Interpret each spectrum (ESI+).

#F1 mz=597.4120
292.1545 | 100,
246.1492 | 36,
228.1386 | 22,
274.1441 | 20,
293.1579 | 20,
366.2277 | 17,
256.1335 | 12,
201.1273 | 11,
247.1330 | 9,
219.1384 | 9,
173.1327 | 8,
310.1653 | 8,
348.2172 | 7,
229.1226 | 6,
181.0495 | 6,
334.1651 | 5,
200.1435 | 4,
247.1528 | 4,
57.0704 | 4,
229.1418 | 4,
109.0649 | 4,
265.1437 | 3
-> Ion formula probably C32H57N2O8+. Retention 6.8 min.
Peak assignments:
173.1327: C13H17+
181.0495: C9H9O4+
200.1435: C14H18N+
201.1273: C14H17O+
219.1384: C14H19O2+
228.1386: C15H18NO+
229.1226: C15H17O2+
246.1492: C15H20NO2+
247.1330: C15H19O3+
256.1335: C16H18NO2+
274.1441: C16H20NO3+
292.1545: C16H22NO4+
310.1653: C16H24NO5+
348.2172: C20H30NO4+
366.2277: C20H32NO5+

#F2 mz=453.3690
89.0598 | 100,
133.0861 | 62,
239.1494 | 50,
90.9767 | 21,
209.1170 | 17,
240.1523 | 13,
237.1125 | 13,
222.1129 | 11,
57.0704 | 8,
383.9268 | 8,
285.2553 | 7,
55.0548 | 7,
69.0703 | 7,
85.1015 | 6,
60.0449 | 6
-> Low-mass fragments fit 133.0861 C6H13O3+, 89.0598 C4H9O2+, 85.1015 C6H13+, 69.0703 C5H9+, 60.0449 C2H6NO+, 57.0704 C4H9+, 55.0548 C4H7+. Possible markers: 133.0861 (polyethylene glycol unit), 89.0598 (polyethylene glycol unit). Retention 6.8 min.

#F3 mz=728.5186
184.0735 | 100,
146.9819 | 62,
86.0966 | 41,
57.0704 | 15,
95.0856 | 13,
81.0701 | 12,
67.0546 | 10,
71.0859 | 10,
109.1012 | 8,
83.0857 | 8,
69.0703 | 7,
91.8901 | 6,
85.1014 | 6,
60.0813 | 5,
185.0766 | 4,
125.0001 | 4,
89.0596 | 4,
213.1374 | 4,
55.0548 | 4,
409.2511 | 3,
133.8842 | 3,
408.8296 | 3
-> Ion formula probably C38H76NNaO8P+. Retention 6.8 min.
Peak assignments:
57.0704: C4H9+
60.0813: C3H10N+
67.0546: C5H7+
69.0703: C5H9+
71.0859: C5H11+
81.0701: C6H9+
83.0857: C6H11+
85.1014: C6H13+
86.0966: C5H12N+
95.0856: C7H11+
109.1012: C8H13+
146.9819: C2H5NaO4P+

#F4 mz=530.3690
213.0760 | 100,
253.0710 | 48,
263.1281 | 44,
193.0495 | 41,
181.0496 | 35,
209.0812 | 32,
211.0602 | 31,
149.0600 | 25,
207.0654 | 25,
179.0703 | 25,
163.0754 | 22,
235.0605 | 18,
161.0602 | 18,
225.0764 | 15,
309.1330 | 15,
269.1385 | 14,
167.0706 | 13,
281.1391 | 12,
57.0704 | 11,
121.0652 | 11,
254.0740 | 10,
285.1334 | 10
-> Ion C28H52NO8+, likely [M+NH4]+ of C28H48O8; structure open. This scan alone may not settle the call. Retention 7.0 min.
Peak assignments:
57.0704: C4H9+
121.0652: C8H9O+
149.0600: C9H9O2+
161.0602: C10H9O2+
163.0754: C10H11O2+
167.0706: C9H11O3+
179.0703: C10H11O3+
181.0496: C9H9O4+
193.0495: C10H9O4+
207.0654: C11H11O4+
209.0812: C11H13O4+
211.0602: C10H11O5+
213.0760: C10H13O5+
225.0764: C11H13O5+
235.0605: C12H11O5+
253.0710: C12H13O6+
263.1281: C15H19O4+
269.1385: C14H21O5+
281.1391: C15H21O5+
285.1334: C14H21O6+

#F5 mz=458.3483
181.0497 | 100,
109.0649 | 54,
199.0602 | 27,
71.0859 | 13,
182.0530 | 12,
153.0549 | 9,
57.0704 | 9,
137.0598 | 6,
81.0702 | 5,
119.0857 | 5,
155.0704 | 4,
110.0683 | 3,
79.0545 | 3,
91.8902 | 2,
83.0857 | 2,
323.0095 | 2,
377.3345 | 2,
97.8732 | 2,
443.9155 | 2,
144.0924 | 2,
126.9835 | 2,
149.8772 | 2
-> Ion formula probably C25H48NO6+. This scan alone may not settle the call. Retention 6.8 min.
Peak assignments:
57.0704: C4H9+
71.0859: C5H11+
81.0702: C6H9+
109.0649: C7H9O+
119.0857: C9H11+
137.0598: C8H9O2+
153.0549: C8H9O3+
155.0704: C8H11O3+
181.0497: C9H9O4+
199.0602: C9H11O5+

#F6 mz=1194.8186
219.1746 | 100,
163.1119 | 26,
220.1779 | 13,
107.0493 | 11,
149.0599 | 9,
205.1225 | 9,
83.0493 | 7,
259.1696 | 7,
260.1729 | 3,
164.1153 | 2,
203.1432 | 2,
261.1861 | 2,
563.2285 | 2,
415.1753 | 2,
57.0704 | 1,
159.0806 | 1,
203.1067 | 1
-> [M+NH4]+ of C73H108O12; best candidate, uncertain: Antioxidant 1010, CC(C)(C)c1cc(CCC(=O)OCC(COC(=O)CCc2cc(C(C)(C)C)c(O)c(C(C)(C)C)c2)(COC(=O)CCc2cc(C(C)(C)C)c(O)c(C(C)(C)C)c2)COC(=O)CCc2cc(C(C)(C)C)c(O)c(C(C)(C)C)c2)cc(C(C)(C)C)c1O. Retention 6.8 min.
Ranked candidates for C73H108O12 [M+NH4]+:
0.56 Antioxidant 1010, CC(C)(C)c1cc(CCC(=O)OCC(COC(=O)CCc2cc(C(C)(C)C)c(O)c(C(C)(C)C)c2)(COC(=O)CCc2cc(C(C)(C)C)c(O)c(C(C)(C)C)c2)COC(=O)CCc2cc(C(C)(C)C)c(O)c(C(C)(C)C)c2)cc(C(C)(C)C)c1O
0.44 something else
Peak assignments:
83.0493: C5H7O+
107.0493: C7H7O+
149.0599: C9H9O2+
163.1119: C11H15O+
205.1225: C13H17O2+
219.1746: C15H23O+
259.1696: C17H23O2+

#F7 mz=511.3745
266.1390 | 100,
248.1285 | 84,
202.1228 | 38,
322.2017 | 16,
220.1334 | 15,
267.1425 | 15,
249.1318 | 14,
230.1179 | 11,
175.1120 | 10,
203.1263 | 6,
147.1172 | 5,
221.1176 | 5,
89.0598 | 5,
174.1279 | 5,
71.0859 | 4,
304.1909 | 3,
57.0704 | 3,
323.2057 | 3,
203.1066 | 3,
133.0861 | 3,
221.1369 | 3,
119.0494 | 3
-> Ion formula probably C28H51N2O6+. This ion alone may not settle the call. Retention 6.8 min.
Peak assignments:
147.1172: C11H15+
174.1279: C12H16N+
175.1120: C12H15O+
202.1228: C13H16NO+
220.1334: C13H18NO2+
221.1176: C13H17O3+
230.1179: C14H16NO2+
248.1285: C14H18NO3+
266.1390: C14H20NO4+
322.2017: C18H28NO4+

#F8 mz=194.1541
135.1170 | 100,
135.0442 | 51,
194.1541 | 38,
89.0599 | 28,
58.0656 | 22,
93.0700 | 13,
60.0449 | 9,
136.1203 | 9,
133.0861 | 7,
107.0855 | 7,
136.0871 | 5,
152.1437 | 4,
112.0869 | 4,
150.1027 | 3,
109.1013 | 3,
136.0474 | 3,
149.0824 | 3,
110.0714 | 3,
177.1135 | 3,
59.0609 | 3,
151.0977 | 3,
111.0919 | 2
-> Ion C12H20NO+, likely [M+H]+ of C12H19NO; structure open. Retention 7.0 min.
Ranked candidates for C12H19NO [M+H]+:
0.06 N-(1-adamantyl)acetamide, CC(=O)NC12CC3CC(CC(C3)C1)C2
0.04 N-(4,7,7-trimethyl-3-bicyclo[4.1.0]hept-4-enyl)acetamide, CC(=O)NC1CC2C(C=C1C)C2(C)C
0.90 something else
Peak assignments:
58.0656: C3H8N+
60.0449: C2H6NO+
93.0700: C7H9+
107.0855: C8H11+ loss of C4H9NO
135.1170: C10H15+ loss of C2H5NO
152.1437: C10H18N+ loss of C2H2O
194.1541: C12H20NO+ precursor

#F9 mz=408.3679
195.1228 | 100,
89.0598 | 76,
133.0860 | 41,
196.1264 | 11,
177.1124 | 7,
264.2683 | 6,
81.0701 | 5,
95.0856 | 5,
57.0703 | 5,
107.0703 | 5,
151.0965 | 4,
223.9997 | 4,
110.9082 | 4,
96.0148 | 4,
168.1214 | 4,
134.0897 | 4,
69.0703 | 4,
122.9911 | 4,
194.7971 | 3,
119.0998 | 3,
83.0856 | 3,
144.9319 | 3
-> Tentatively 2-[2-[2-(2-tetradecoxyethoxy)ethoxy]ethoxy]ethanol, CCCCCCCCCCCCCCOCCOCCOCCOCCO or a related isomer (C22H46O5, [M+NH4]+). Retention 7.0 min.
Ranked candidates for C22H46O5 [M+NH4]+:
0.61 2-[2-[2-(2-tetradecoxyethoxy)ethoxy]ethoxy]ethanol, CCCCCCCCCCCCCCOCCOCCOCCOCCO
0.39 something else
Peak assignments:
57.0703: C4H9+
81.0701: C6H9+
95.0856: C7H11+
107.0703: C4H11O3+
151.0965: C6H15O4+
195.1228: C8H19O5+

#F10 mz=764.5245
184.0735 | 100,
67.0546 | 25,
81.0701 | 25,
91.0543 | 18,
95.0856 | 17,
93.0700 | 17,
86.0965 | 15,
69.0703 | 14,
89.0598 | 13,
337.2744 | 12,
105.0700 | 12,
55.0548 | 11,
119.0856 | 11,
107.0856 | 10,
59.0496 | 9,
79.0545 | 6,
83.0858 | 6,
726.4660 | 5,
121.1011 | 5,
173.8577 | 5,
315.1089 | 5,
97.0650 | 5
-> Ion formula probably C43H75NO8P+. Likely class: Glycerophospholipids. Retention 7.0 min.
Peak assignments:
55.0548: C4H7+
59.0496: C3H7O+
67.0546: C5H7+
69.0703: C5H9+
79.0545: C6H7+
81.0701: C6H9+
83.0858: C6H11+
86.0965: C5H12N+
91.0543: C7H7+
93.0700: C7H9+
95.0856: C7H11+
97.0650: C6H9O+
105.0700: C8H9+
107.0856: C8H11+
119.0856: C9H11+
121.1011: C9H13+
184.0735: C5H15NO4P+
337.2744: C21H37O3+

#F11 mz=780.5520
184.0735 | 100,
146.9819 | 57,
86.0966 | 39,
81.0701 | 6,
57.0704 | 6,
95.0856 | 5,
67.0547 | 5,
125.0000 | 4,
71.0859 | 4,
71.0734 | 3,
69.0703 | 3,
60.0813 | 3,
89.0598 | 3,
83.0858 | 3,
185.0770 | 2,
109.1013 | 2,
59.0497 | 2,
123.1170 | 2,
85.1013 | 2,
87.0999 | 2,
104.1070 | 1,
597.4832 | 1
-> A weak lead: PC 36:5, C44H78NO8P, [M+H]+. Retention 6.8 min.
Peak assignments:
57.0704: C4H9+
67.0547: C5H7+
81.0701: C6H9+
86.0966: C5H12N+
95.0856: C7H11+
125.0000: C2H6O4P+
184.0735: C5H15NO4P+

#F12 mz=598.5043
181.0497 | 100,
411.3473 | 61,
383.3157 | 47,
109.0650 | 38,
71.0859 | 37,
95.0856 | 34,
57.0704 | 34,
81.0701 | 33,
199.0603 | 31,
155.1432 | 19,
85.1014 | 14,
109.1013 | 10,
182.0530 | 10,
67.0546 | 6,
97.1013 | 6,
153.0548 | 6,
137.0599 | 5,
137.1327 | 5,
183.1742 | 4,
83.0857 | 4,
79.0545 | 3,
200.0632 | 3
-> Ion formula probably C35H68NO6+. Retention 7.0 min.
Peak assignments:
57.0704: C4H9+
67.0546: C5H7+
71.0859: C5H11+
81.0701: C6H9+
83.0857: C6H11+
85.1014: C6H13+
95.0856: C7H11+
97.1013: C7H13+
109.0650: C7H9O+
109.1013: C8H13+
137.0599: C8H9O2+
137.1327: C10H17+
153.0548: C8H9O3+
155.1432: C10H19O+
181.0497: C9H9O4+
183.1742: C12H23O+
199.0603: C9H11O5+
383.3157: C23H43O4+
411.3473: C25H47O4+

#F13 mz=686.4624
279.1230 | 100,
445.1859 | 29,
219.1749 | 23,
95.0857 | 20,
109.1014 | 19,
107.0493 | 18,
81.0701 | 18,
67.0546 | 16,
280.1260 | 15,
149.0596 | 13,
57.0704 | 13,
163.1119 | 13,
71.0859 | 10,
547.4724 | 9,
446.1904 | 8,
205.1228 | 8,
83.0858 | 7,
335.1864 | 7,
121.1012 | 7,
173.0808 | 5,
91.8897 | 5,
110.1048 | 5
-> Ion C40H64NO8+, likely [M+NH4]+ of C40H60O8; structure open. Retention 7.1 min.
Ranked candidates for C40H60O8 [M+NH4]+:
0.14 CC(C)(C)c1cc(CCC(=O)OCC2(COC(=O)CCc3cc(C(C)(C)C)c(O)c(C(C)(C)C)c3)COCOC2)cc(C(C)(C)C)c1O (in silico)
0.05 CC(COC=O)(COC(=O)CCc1cc(C(C)(C)C)c(O)c(C(C)(C)C)c1)COC(=O)CCc1cc(C(C)(C)C)c(O)c(C(C)(C)C)c1
0.81 something else
Peak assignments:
57.0704: C4H9+
67.0546: C5H7+
71.0859: C5H11+
81.0701: C6H9+
83.0858: C6H11+
95.0857: C7H11+
107.0493: C7H7O+
109.1014: C8H13+
121.1012: C9H13+
149.0596: C9H9O2+
163.1119: C11H15O+
173.0808: C8H13O4+
205.1228: C13H17O2+
219.1749: C15H23O+
279.1230: C15H19O5+
335.1864: C19H27O5+
445.1859: C24H29O8+

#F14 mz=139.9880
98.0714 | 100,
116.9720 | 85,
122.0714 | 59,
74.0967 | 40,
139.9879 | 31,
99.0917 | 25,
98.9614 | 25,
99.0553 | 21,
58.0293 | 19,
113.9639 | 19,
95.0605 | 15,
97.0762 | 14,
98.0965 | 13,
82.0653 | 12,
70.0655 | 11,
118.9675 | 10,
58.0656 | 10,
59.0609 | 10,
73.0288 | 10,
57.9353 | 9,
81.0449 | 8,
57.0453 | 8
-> Low-mass fragments fit 73.0288 C3H5O2+. Retention 7.0 min.

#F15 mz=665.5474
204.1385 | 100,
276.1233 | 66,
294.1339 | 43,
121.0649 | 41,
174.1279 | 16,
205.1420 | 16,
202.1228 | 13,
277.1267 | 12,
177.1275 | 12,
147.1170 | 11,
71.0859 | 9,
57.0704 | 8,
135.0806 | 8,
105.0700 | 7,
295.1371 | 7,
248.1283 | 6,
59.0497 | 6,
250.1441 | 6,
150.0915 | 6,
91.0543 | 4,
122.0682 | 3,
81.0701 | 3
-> Low-mass fragments fit 174.1279 C12H16N+, 150.0915 C9H12NO+, 147.1170 C11H15+, 135.0806 C9H11O+, 121.0649 C8H9O+, 105.0700 C8H9+, 71.0859 C5H11+, 59.0497 C3H7O+, 57.0704 C4H9+. Retention 6.9 min.

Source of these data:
Organism or sample type: Mus musculus
Instrument: Q Exactive
Preparation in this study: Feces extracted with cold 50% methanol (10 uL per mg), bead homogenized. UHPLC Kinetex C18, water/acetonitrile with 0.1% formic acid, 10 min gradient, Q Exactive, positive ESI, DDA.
Method: C18 positive mode DDA Q Exactive
Dataset: Maternal Infant Mouse Antibiotics
Keywords: antibiotics, milk
